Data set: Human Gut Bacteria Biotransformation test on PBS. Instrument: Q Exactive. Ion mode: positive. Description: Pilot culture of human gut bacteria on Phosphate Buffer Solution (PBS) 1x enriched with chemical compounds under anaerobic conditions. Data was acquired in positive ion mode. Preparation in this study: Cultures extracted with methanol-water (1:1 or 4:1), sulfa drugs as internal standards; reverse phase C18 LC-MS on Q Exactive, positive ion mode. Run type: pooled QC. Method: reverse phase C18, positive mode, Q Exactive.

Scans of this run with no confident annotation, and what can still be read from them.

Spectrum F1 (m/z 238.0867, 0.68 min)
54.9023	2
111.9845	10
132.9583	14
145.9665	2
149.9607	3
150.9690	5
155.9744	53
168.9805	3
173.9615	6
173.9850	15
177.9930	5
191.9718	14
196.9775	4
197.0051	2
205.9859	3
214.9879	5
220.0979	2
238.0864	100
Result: Reads as inorganic or metal-containing ion.

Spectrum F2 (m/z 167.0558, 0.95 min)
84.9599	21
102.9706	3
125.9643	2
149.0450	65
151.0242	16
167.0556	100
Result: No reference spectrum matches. No confident formula. Mass differences fit H2O to 149.0450.

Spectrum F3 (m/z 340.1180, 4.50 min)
58.9734	2
90.1227	1
91.8875	2
148.1792	2
210.0549	5	C13H8NO2+ (C6H10O3 lost)
254.0444	5	C14H8NO4+ (C5H10O lost)
282.0764	63	C16H12NO4+ (C3H6O lost)
300.0858	2
312.0871	10	C17H14NO5+ (C2H4 lost)
340.1183	100	C19H18NO5+ (precursor)
Result: Best ion formula, uncertain: C19H18NO5+.

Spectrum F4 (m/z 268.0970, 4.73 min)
51.1067	2
75.8587	2
212.1069	11	C14H14NO+ (C2O2 lost)
268.0969	100	C16H14NO3+ (precursor)
Result: Best ion formula, uncertain: C16H14NO3+. This scan alone may not settle the call.
Ranked candidates for C16H15NO4 [M+H-H2O]+: Coumarin 343, O=C(O)c1cc2cc3c4c(c2oc1=O)CCCN4CCC3: 0.30 | not listed: 0.70

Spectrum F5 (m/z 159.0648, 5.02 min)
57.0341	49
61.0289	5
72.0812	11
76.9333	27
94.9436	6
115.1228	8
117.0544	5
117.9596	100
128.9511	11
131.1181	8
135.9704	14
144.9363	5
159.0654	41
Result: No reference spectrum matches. No confident formula.

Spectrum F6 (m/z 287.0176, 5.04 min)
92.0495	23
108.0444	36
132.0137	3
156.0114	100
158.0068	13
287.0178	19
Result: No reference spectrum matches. No confident formula.

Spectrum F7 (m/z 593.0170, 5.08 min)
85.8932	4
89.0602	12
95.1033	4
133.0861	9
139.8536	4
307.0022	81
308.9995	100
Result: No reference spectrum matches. Ranked ion formulas (unconfirmed): C22H13N2O18+, score 0.09.

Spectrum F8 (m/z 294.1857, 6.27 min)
58.0656	86	C3H8N+
84.0809	32	C5H10N+
216.0938	5
229.9359	6
231.1169	8	C18H15+ (C2H9NO lost)
249.1275	3
276.1748	100	C20H22N+ (H2O lost)
294.1854	7	C20H24NO+ (precursor)
Result: Tentatively E-10-Hydroxyamitriptyline, CN(C)CCC=C1c2ccccc2CC(O)c2ccccc21 (C20H23NO, [M+H]+). Class: Dibenzocycloheptenes.
Ranked candidates for C20H23NO [M+H]+: E-10-Hydroxyamitriptyline, CN(C)CCC=C1c2ccccc2CC(O)c2ccccc21: 0.70 | CN(C)CCCC1(O)c2ccccc2C=Cc2ccccc21: 0.07 | not listed: 0.23

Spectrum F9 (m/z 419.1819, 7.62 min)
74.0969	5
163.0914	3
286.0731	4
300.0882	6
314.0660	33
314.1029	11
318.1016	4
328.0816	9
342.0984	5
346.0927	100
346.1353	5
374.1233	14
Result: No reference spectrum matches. Ranked ion formulas (unconfirmed): C21H27N2O7+, score 0.57. If right, neutral C21H26N2O7, [M+H]+. Under C21H27N2O7+: main product ions: 374.1233 C19H20NO7+, 346.0927 C17H16NO7+, 342.0984 C18H16NO6+, 314.1029 C17H16NO5+, 74.0969 C4H12N+. Mass differences fit C2H7N to 374.1233.

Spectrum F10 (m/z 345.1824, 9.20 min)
268.0970	100	C16H14NO3+ (C3H11NO lost)
286.1075	36	C16H16NO4+ (C3H9N lost)
299.1118	5
300.1235	14	C17H18NO4+ (C2H7N lost)
Result: Best ion formula, uncertain: C19H25N2O4+.
Ranked candidates for C19H21NO4 [M+NH4]+: CCCOC(=O)c1cccc(N2C(=O)C3C4CCC(C4)C3C2=O)c1: 0.12 | CC(C)OC(=O)c1cccc(N2C(=O)C3C4CCC(C4)C3C2=O)c1: 0.08 | CC(C)OC(=O)c1cc2cc3c4c(c2oc1=O)CCCN4CCC3: 0.04 | not listed: 0.76

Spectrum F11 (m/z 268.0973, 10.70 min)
72.9086	3
79.9349	2
212.1072	11	C14H14NO+ (C2O2 lost)
268.0970	100	C16H14NO3+ (precursor)
Result: The ion is C16H14NO3+.
Ranked candidates for C16H15NO4 [M+H-H2O]+: Coumarin 343, O=C(O)c1cc2cc3c4c(c2oc1=O)CCCN4CCC3: 0.30 | not listed: 0.70
